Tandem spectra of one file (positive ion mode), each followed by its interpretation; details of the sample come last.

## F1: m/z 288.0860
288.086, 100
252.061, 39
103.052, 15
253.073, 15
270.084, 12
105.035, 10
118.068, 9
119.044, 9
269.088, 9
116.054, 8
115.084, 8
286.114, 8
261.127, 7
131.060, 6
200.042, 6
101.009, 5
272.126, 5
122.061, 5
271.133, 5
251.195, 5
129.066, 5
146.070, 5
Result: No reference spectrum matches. No formula scored well. Fragments with one fitting formula: 131.060 C8H7N2+, 122.061 C7H8NO+. Retention 431 s.

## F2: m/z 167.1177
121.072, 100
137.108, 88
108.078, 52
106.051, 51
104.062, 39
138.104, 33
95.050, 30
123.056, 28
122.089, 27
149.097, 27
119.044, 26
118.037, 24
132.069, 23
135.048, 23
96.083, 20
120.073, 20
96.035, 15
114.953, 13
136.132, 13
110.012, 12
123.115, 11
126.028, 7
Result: Likely formula C9H14N2O ([M+H]+, ion C9H15N2O+). Much of the strong signal is not assigned to this ion. Retention 434 s.

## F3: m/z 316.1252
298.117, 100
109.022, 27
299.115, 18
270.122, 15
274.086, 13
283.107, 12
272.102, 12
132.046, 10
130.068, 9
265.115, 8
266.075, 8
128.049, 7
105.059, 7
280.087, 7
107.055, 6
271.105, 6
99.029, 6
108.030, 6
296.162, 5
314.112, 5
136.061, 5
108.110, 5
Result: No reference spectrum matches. Formula candidates: C17H16F2N3O+ 0.98. Top candidate: [M+H]+ of C17H15F2N3O. Assuming C17H16F2N3O+: fragments: 298.117 C17H14F2N3+, 271.105 C16H13F2N2+, 130.068 C6H9FNO+, 128.049 C9H6N+. Retention 434 s.

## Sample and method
Source: Niallia circulans
Instrument: micrOTOF-Q II
Preparation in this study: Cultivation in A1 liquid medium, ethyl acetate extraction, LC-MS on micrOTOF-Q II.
Sample: extract: ethyl acetate; medium: A1 liquid medium; material: culture extract
Dataset: Dataset Creation from GNPS Molcular Networking - LOTE03
Repository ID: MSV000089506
